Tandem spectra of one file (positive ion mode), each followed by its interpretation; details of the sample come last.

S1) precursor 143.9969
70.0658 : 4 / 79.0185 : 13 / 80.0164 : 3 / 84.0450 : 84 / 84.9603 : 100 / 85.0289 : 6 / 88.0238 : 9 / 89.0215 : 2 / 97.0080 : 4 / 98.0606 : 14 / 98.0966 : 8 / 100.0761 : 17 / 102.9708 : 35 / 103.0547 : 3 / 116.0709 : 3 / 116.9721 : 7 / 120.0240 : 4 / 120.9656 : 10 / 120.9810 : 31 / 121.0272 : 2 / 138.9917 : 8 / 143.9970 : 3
Small ions: 79.0185 C5H3O+. RT 8.7 min.

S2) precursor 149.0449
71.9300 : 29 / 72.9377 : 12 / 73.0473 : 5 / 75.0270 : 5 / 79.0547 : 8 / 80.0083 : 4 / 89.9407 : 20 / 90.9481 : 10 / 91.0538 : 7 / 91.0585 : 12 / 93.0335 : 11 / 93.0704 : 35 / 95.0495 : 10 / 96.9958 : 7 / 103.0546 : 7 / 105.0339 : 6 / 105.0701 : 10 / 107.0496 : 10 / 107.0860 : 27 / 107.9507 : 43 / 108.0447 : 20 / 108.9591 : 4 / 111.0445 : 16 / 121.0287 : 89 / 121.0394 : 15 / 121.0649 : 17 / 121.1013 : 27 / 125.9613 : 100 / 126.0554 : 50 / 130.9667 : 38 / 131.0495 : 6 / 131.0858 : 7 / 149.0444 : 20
Small ions: 126.0554 C6H8NO2+, 121.0394 C6H5N2O+, 111.0445 C6H7O2+, 95.0495 C6H7O+, 79.0547 C6H7+. RT 8.7 min.

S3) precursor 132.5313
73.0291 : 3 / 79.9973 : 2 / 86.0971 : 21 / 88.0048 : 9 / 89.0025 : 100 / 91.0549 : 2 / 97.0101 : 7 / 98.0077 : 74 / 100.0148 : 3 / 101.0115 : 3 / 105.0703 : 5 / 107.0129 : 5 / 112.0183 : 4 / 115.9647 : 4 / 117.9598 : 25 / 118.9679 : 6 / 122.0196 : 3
No confident match or formula. RT 8.7 min.

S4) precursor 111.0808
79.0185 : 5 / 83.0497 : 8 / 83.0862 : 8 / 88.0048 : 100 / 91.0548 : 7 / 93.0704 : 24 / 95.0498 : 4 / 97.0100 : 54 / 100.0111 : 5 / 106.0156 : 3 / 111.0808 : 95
Precursor loses H2O to 93.0704. Small ions: 93.0704 C7H9+, 83.0862 C6H11+, 83.0497 C5H7O+. RT 8.7 min.

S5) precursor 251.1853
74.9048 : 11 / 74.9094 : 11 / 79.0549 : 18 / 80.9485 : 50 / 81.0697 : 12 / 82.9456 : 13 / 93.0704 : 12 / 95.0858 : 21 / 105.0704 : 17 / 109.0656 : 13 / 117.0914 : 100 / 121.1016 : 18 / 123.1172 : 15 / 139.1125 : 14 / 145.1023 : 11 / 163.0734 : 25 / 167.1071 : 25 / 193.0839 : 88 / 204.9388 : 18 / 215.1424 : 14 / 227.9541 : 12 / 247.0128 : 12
Small ions: 117.0914 C6H13O2+, 79.0549 C6H7+. RT 8.7 min.

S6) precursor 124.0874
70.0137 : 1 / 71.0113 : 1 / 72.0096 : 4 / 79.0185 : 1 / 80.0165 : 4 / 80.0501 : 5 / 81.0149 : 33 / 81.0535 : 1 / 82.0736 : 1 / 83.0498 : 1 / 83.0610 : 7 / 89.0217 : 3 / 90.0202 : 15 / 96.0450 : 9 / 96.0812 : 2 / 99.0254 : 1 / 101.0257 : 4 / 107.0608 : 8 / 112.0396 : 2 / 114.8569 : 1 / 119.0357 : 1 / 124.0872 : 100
Ion C6H10N3+, likely [M+H]+ of C6H9N3; structure open. RT 8.7 min.

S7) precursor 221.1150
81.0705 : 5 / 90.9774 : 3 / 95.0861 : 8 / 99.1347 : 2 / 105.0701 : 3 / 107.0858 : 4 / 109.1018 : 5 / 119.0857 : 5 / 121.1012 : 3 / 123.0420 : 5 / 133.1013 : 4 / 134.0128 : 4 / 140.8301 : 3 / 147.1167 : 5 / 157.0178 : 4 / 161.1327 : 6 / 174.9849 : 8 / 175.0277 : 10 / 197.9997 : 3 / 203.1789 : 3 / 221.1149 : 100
Small ions: 121.1012 C9H13+, 109.1018 C8H13+, 107.0858 C8H11+, 95.0861 C7H11+, 81.0705 C6H9+. RT 8.8 min.

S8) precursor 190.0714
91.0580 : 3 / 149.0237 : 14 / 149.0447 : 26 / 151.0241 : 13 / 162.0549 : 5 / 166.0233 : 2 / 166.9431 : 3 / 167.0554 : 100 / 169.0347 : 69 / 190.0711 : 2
Likely siloxane background ion. (p = 0.95). RT 8.8 min.

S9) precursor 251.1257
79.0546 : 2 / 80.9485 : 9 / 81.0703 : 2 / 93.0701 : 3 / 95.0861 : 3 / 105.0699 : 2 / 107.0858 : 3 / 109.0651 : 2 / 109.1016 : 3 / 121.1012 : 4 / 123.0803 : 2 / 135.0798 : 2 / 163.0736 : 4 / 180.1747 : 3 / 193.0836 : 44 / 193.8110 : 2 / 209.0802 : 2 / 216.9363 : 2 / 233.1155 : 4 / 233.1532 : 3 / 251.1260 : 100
Best ion formula, uncertain: C12H20NaO4+. (p = 0.63). RT 8.9 min.
Peak assignments: 79.0546 C6H7+; 81.0703 C6H9+; 93.0701 C7H9+; 95.0861 C7H11+; 105.0699 C8H9+; 107.0858 C8H11+; 109.0651 C7H9O+; 109.1016 C8H13+; 121.1012 C9H13+; 123.0803 C8H11O+; 135.0798 C9H11O+; 163.0736 C8H12NaO2+ (loss of C4H8O2); 193.0836 C9H14NaO3+ (loss of C3H6O); 233.1155 C12H18NaO3+ (loss of H2O); 251.1260 C12H20NaO4+ precursor

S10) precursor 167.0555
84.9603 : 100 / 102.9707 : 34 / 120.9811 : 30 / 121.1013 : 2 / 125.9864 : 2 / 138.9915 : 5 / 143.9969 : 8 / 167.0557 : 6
Best ion formula, uncertain: C6H7N4O2+. Some main peaks are unassigned, so the spectrum may be mixed. RT 8.9 min.

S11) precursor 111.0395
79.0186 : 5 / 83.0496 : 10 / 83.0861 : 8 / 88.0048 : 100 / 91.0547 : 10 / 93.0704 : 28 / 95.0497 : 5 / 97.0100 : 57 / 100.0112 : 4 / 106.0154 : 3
Unknown. RT 8.9 min.

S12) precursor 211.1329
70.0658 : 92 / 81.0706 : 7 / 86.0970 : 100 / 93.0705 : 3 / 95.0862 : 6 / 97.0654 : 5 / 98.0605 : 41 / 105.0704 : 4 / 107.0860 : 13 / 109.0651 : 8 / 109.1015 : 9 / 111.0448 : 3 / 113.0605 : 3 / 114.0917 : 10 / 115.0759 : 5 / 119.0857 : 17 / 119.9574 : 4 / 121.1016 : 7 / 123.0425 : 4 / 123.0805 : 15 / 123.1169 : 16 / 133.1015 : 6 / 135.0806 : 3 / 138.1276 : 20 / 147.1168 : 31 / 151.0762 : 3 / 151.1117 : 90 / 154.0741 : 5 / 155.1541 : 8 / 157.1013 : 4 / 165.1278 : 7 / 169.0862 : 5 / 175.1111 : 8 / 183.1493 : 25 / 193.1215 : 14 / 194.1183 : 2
Precursor loses C2H4O2 to 151.1117, CH2O2 + H2O to 147.1168. Small ions: 165.1278 C11H17O+, 151.1117 C10H15O+, 147.1168 C11H15+, 138.1276 C9H16N+, 133.1015 C10H13+, 123.1169 C9H15+, 123.0805 C8H11O+, 121.1016 C9H13+, 119.0857 C9H11+, 115.0759 C6H11O2+, 109.1015 C8H13+, 109.0651 C7H9O+, 107.0860 C8H11+, 95.0862 C7H11+, 86.0970 C5H12N+. RT 8.9 min.

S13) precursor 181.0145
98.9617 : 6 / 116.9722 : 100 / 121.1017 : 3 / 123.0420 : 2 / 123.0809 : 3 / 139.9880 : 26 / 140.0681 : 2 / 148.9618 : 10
Likely inorganic or metal-containing ion. (p = 0.80). RT 8.9 min.

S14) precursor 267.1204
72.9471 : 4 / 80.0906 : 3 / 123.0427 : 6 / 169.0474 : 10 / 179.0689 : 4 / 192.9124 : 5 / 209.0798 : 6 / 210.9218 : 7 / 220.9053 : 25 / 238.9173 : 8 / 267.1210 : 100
Best ion formula, uncertain: C12H20NaO5+. The call may need more than this one scan. RT 9.0 min.

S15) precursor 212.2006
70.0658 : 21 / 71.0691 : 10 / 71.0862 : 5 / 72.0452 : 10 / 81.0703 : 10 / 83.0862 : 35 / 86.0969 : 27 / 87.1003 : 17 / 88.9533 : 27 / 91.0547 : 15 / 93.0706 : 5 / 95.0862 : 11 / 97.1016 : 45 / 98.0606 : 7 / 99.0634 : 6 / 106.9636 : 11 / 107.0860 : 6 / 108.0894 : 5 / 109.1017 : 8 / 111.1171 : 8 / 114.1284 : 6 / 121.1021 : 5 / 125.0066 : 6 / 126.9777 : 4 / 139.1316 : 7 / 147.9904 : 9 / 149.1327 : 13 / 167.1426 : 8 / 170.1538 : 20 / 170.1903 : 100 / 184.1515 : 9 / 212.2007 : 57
Ion C13H26NO+, likely [M+H]+ of C13H25NO; structure open. (p = 0.80). RT 9.0 min.
Peak assignments: 70.0658 C4H8N+; 71.0862 C5H11+; 72.0452 C3H6NO+; 81.0703 C6H9+; 83.0862 C6H11+; 86.0969 C5H12N+; 91.0547 C7H7+; 93.0706 C7H9+; 95.0862 C7H11+; 97.1016 C7H13+; 98.0606 C5H8NO+; 107.0860 C8H11+; 109.1017 C8H13+; 111.1171 C8H15+; 114.1284 C7H16N+ (loss of C6H10O); 149.1327 C11H17+ (loss of C2H9NO); 167.1426 C11H19O+ (loss of C2H7N); 170.1538 C10H20NO+ (loss of C3H6); 170.1903 C11H24N+ (loss of C2H2O); 212.2007 C13H26NO+ precursor
Ranked candidates for C13H25NO [M+H]+: N-undec-10-enylacetamide, C=CCCCCCCCCCNC(C)=O 0.13; none of these 0.87

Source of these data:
Method: UHPLC Q Exactive Orbitrap
Run type: blank
Project: Ocean Sediments
MassIVE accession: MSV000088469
